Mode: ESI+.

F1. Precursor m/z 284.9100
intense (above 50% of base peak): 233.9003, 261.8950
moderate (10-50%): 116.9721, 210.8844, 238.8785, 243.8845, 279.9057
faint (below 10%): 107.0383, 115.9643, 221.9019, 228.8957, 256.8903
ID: Likely inorganic or metal-containing ion. Estimated probability 0.80. Elutes at 640 s.

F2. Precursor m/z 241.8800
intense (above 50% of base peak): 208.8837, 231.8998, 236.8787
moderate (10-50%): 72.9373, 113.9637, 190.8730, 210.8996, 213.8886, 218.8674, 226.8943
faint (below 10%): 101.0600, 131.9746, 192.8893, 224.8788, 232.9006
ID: Likely inorganic or metal-containing ion. Estimated probability 0.80. Elutes at 548 s.

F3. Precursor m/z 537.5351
intense (above 50% of base peak): 282.2787 [C18H36NO+]
moderate (10-50%): 281.2950 [C18H37N2+], 299.3062 [C18H39N2O+]
faint (below 10%): 129.2702, 168.4196, 435.5656
ID: [M+H]+ of C34H68N2O2; a weak lead is N-[2-(hexadecanoylamino)ethyl]hexadecanamide, CCCCCCCCCCCCCCCC(=O)NCCNC(=O)CCCCCCCCCCCCCCC or something close to it. Estimated probability 0.56. Elutes at 675 s.
Possible structures for C34H68N2O2 [M+H]+ (probability): 56% N-[2-(hexadecanoylamino)ethyl]hexadecanamide, CCCCCCCCCCCCCCCC(=O)NCCNC(=O)CCCCCCCCCCCCCCC | 4% 2-hexyl-N-[2-(2-hexyldecanoylamino)ethyl]decanamide, CCCCCCCCC(CCCCCC)C(=O)NCCNC(=O)C(CCCCCC)CCCCCCCC | 40% other

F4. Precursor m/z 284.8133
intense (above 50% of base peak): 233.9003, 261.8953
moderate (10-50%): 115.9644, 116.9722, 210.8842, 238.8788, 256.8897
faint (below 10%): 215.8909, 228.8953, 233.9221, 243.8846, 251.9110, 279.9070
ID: Likely inorganic or metal-containing ion. Estimated probability 0.65. Elutes at 610 s.

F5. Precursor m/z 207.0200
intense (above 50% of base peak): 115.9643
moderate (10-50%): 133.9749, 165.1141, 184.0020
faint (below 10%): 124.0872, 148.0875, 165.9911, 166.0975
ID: No confident formula. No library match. Elutes at 702 s.

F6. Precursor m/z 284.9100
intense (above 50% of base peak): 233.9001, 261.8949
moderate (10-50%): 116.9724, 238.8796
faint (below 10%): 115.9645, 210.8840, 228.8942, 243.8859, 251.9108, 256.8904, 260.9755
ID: Likely inorganic or metal-containing ion. Estimated probability 0.80. Elutes at 670 s.

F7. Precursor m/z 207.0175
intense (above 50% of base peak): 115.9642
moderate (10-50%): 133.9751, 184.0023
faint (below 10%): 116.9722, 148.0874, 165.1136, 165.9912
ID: Likely inorganic or metal-containing ion. This scan alone may not settle the call. Estimated probability 0.78. Elutes at 603 s.

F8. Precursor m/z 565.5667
intense (above 50% of base peak): 282.2793 [C18H36NO+], 310.3101 [C20H40NO+]
moderate (10-50%): 281.2955 [C18H37N2+], 309.3269 [C20H41N2+]
faint (below 10%): 56.0352, 105.0259, 129.0420, 142.8838, 299.3057 [C18H39N2O+], 308.1063
ID: [M+H]+ of C36H72N2O2; probably N-[2-(hexadecanoylamino)ethyl]octadecanamide, CCCCCCCCCCCCCCCCCC(=O)NCCNC(=O)CCCCCCCCCCCCCCC or a near isomer. Estimated probability 0.72. Elutes at 591 s.
Possible structures for C36H72N2O2 [M+H]+ (probability): 72% N-[2-(hexadecanoylamino)ethyl]octadecanamide, CCCCCCCCCCCCCCCCCC(=O)NCCNC(=O)CCCCCCCCCCCCCCC | 28% other

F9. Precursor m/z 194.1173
intense (above 50% of base peak): 135.0442 [C8H7O2+ loss of C3H9N], 194.1168 [C11H16NO2+ precursor]
moderate (10-50%): 58.0658 [C3H8N+ loss of C8H8O2]
faint (below 10%): 134.0713, 135.0909, 151.0967, 152.0814, 176.0803
ID: Tentatively (4-carboxyphenyl)methyl-trimethylazanium, C[N+](C)(C)Cc1ccc(C(=O)O)cc1 (C11H16NO2, [M]+). Estimated probability 0.55. Elutes at 549 s.
Possible structures for C11H16NO2 [M]+ (probability): 55% (4-carboxyphenyl)methyl-trimethylazanium, C[N+](C)(C)Cc1ccc(C(=O)O)cc1 | 6% (3-carboxyphenyl)methyl-trimethylazanium, C[N+](C)(C)Cc1cccc(C(=O)O)c1 | 39% other

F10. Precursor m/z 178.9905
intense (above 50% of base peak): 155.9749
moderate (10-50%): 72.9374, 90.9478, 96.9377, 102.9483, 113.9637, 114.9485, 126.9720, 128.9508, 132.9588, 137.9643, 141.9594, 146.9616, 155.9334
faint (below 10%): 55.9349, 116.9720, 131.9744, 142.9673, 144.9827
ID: Likely inorganic or metal-containing ion. Estimated probability 0.80. Elutes at 547 s.

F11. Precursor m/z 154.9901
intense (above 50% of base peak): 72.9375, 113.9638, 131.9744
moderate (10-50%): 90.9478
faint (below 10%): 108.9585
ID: Likely inorganic or metal-containing ion. Estimated probability 0.80. Elutes at 561 s.

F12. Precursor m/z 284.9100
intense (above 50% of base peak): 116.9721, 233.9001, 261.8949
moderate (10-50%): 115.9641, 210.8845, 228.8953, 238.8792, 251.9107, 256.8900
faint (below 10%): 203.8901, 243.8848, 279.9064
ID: Likely inorganic or metal-containing ion. Estimated probability 0.80. Elutes at 579 s.

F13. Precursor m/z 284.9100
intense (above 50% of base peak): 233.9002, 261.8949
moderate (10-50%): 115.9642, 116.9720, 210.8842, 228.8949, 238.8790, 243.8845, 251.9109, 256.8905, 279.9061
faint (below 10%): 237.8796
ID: Likely inorganic or metal-containing ion. Estimated probability 0.80. Elutes at 549 s.

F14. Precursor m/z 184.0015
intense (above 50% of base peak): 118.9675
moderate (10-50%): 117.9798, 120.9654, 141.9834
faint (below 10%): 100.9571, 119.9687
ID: Likely inorganic or metal-containing ion. Estimated probability 0.80. Elutes at 578 s.

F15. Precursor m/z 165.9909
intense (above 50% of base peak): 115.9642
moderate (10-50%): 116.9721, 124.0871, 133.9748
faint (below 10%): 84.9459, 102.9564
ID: Likely inorganic or metal-containing ion. Estimated probability 0.80. Elutes at 568 s.

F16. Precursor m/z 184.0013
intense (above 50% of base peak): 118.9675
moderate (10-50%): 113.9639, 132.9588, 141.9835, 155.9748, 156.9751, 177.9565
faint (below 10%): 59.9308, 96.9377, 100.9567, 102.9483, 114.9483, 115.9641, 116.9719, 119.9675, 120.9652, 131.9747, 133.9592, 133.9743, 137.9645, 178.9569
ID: Likely inorganic or metal-containing ion. Estimated probability 0.80. Elutes at 548 s.

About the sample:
Instrument: Q Exactive
Run type: blank
Method: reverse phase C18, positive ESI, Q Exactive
Study: ABX 3D Mouse Plates 1-16
Keywords: 3DMouse
